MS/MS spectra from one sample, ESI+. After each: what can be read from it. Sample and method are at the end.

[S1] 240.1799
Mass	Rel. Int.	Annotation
205.1683	0.08
196.1262	0.13
195.1223	1.00	C8H19O5+ (C2H7N lost)
170.1888	0.08
151.9834	0.10
151.0957	0.09	C6H15O4+ (C4H11NO lost)
133.0858	0.32
112.9724	0.08
97.9848	0.07
92.9790	0.07
89.9855	0.07
89.0601	0.53	C4H9O2+
-> Likely formula C10H22O5 ([M+NH4]+, ion C10H26NO5+). A better scan would help confirm this. Elutes at 0.5 min.
Structure candidates for C10H22O5 [M+NH4]+, most likely first: 3,6,9,12-Tetraoxatetradecan-1-ol, CCOCCOCCOCCOCCO 0.46; something else 0.54

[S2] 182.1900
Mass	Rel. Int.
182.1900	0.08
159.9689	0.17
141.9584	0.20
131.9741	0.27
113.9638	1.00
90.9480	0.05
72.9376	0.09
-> The ion is C12H24N+. Some main peaks are unassigned, so the spectrum may be mixed. Elutes at 2.8 min.

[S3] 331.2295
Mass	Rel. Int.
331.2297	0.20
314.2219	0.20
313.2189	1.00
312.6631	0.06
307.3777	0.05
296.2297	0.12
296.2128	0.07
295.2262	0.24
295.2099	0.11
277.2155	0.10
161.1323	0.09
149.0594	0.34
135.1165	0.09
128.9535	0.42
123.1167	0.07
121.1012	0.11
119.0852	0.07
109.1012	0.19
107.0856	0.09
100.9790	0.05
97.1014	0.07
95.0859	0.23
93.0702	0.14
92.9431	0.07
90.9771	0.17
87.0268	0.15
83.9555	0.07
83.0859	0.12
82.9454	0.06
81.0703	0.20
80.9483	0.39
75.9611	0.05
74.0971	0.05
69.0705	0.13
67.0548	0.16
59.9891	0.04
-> Mass differences fit H2O to 313.2189, 2 H2O to 295.2099. Low-mass fragments fit 123.1167 C9H15+, 121.1012 C9H13+, 119.0852 C9H11+, 109.1012 C8H13+, 107.0856 C8H11+, 97.1014 C7H13+, 95.0859 C7H11+, 93.0702 C7H9+, 83.0859 C6H11+, 81.0703 C6H9+. Elutes at 4.9 min.

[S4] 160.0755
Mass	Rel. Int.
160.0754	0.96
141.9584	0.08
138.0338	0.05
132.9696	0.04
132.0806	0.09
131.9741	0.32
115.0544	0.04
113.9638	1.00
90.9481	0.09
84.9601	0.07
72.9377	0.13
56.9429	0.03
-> The ion is C10H10NO+. A better scan would help confirm this. Some main peaks are unassigned, so the spectrum may be mixed. Elutes at 0.5 min.

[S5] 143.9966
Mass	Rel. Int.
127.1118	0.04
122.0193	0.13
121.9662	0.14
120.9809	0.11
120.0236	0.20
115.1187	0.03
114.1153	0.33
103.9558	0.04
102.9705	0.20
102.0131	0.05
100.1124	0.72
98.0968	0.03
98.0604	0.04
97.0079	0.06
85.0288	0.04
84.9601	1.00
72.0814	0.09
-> Reads as inorganic or metal-containing ion. A better scan would help confirm this. Elutes at 2.5 min.

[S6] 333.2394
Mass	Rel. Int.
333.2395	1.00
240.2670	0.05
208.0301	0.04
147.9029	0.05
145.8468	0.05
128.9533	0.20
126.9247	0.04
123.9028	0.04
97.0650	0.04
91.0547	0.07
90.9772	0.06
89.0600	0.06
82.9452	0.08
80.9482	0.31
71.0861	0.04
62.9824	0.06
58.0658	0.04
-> The ion is C19H34NaO3+. Another ion of the same compound would help confirm this. Elutes at 6.0 min.

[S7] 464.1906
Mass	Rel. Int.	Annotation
412.1034	0.04
341.4165	0.04
318.7066	0.04
289.1623	0.12
288.1587	1.00	C17H22NO3+
211.2122	0.03
204.0737	0.10
203.0699	0.69	C12H11O3+
137.0595	0.09	C8H9O2+
132.8833	0.04
82.9017	0.04
80.9485	0.04
72.9260	0.03
-> Likely formula C23H29NO9 ([M+H]+, ion C23H30NO9+). A better scan would help confirm this. Elutes at 3.3 min.
Structure candidates for C23H29NO9 [M+H]+, most likely first: COc1cc(C=CC=CC(=O)N2CCCCC2)ccc1OC1OC(C(=O)O)C(O)C(O)C1O (in silico) 0.19; COc1ccc(C=CC=CC(=O)N2CCCCC2)cc1OC1OC(C(=O)O)C(O)C(O)C1O (in silico) 0.03; something else 0.78

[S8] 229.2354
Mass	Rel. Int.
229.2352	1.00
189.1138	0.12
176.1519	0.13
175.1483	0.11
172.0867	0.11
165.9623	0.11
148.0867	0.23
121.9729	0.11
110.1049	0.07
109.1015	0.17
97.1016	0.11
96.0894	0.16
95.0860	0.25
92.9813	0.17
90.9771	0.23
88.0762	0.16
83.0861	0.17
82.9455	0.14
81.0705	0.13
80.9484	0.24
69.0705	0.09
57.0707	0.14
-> Ion formula probably C14H30NO+. The selected precursor is its M+1 isotope peak. Elutes at 5.8 min.

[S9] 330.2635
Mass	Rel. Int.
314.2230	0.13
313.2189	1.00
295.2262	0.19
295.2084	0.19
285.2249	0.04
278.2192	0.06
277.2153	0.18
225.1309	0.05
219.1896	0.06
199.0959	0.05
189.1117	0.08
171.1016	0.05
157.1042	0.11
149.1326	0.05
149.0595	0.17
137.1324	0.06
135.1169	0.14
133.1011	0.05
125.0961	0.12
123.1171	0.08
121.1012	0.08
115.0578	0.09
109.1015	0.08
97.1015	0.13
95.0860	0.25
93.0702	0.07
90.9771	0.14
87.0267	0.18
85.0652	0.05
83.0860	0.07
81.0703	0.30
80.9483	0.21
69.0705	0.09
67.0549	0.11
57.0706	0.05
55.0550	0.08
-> The ion is C18H36NO4+. Some main peaks are unassigned, so the spectrum may be mixed. Elutes at 4.8 min.

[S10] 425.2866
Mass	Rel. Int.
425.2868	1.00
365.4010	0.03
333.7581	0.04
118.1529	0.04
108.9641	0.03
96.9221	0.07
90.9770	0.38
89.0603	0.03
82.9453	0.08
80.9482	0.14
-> The ion is C22H42NaO6+. Another ion of the same compound would help confirm this. Elutes at 6.7 min.

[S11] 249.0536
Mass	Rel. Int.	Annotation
249.0539	0.16	C8H13N2O5S+ precursor
246.8513	0.08
228.0831	0.08
204.0517	0.16
203.0481	1.00	C7H11N2O3S+ (CH2O2 lost)
162.0216	0.18	C5H8NO3S+ (C3H5NO2 lost)
146.0270	0.19	C5H8NO2S+
144.0113	0.15	C5H6NO2S+
127.9492	0.07
116.0166	0.13	C4H6NOS+
102.8506	0.07
100.0218	0.18	C4H6NS+
86.0969	0.27	C5H12N+
80.9483	0.37
76.0399	0.08	C2H6NO2+
59.0626	0.06
-> Likely formula C8H12N2O5S ([M+H]+, ion C8H13N2O5S+). Elutes at 0.4 min.
Structure candidates for C8H12N2O5S [M+H]+, most likely first: CC1(C(=O)O)NC(C(=O)NCC(=O)O)CS1 (in silico) 0.17; O=C(O)CNC(=O)C1CSCC(C(=O)O)N1 (in silico) 0.03; something else 0.80

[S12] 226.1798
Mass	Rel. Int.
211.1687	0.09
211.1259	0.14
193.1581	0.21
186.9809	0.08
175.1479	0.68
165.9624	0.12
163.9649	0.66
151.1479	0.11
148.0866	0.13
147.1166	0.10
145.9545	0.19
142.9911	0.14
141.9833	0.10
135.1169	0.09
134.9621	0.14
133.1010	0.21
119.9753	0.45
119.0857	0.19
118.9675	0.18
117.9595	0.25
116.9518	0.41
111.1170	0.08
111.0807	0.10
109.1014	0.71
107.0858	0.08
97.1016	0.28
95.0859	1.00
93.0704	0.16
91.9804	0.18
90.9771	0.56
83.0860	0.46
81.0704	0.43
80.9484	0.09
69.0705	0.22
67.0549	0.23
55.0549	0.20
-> Ion formula probably C13H24NO2+. Elutes at 6.9 min.

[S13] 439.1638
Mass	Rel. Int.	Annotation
403.1429	0.08	C22H20ClN6+ (2 H2O lost)
377.1343	0.04
376.1393	0.05
375.1366	0.14
339.1599	0.11	C22H19N4+
322.1331	0.05
258.1020	0.06	C17H12N3+
235.0974	0.16	C14H11N4+
208.0948	0.13
207.0914	1.00	C14H11N2+
206.0835	0.08
193.0838	0.04
192.0804	0.16	C14H10N+
190.0649	0.06	C14H8N+
180.0804	0.08	C13H10N+
178.0775	0.05
169.0525	0.11	C8H10ClN2+
158.9637	0.05
90.9770	0.11
-> Tentatively CC(O)CCc1nc(Cl)c(CO)n1Cc1ccc(-c2ccccc2-c2nn[nH]n2)cc1 or a related isomer (C22H23ClN6O2, [M+H]+). Elutes at 3.6 min.
Structure candidates for C22H23ClN6O2 [M+H]+, most likely first: CC(O)CCc1nc(Cl)c(CO)n1Cc1ccc(-c2ccccc2-c2nn[nH]n2)cc1 0.41; CCCC(O)c1nc(Cl)c(CO)n1Cc1ccc(-c2ccccc2-c2nn[nH]n2)cc1 0.06; something else 0.53

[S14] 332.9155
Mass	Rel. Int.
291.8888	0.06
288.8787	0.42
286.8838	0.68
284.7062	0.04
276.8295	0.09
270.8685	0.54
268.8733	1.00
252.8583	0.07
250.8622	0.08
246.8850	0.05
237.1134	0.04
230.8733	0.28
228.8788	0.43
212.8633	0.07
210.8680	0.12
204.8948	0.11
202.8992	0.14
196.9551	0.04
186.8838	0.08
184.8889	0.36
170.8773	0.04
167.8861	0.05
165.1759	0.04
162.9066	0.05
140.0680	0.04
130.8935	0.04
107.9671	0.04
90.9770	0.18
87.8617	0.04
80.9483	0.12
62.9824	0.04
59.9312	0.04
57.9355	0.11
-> Reads as inorganic or metal-containing ion. Elutes at 8.2 min.

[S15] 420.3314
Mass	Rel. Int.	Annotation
216.9224	0.04
172.1410	0.13
171.1377	1.00	C10H19O2+ (*CCOC(=O)C(CC)CCCC)
90.9770	0.08
80.9483	0.07
57.0706	0.11	C4H9+ (*CCCC)
-> Likely Triethylene glycol bis(2-ethylhexanoate), CCCCC(CC)C(=O)OCCOCCOCCOC(=O)C(CC)CCCC (C22H42O6, [M+NH4]+). Elutes at 6.7 min.
Structure candidates for C22H42O6 [M+NH4]+, most likely first: Triethylene glycol bis(2-ethylhexanoate), CCCCC(CC)C(=O)OCCOCCOCCOC(=O)C(CC)CCCC 0.85; something else 0.15

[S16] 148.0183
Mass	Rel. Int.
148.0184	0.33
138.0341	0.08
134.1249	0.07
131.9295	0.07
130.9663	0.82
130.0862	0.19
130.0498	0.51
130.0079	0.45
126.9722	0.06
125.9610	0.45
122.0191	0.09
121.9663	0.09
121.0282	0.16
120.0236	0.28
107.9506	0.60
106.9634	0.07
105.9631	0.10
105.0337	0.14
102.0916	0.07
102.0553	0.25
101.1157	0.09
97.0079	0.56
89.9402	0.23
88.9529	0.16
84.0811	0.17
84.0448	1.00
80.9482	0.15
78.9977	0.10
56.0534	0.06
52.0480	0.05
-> Likely iron adduct ion: FeC4H12O2+. A better scan would help confirm this. Elutes at 0.7 min.

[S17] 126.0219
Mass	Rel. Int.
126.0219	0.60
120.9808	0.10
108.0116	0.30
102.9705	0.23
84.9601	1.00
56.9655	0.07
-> The ion is C2H8NO3S+. Some main peaks are unassigned, so the spectrum may be mixed. Elutes at 0.3 min.

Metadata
Sample origin: Homo sapiens
Instrument: Q Exactive
Material: blood plasma
Dataset: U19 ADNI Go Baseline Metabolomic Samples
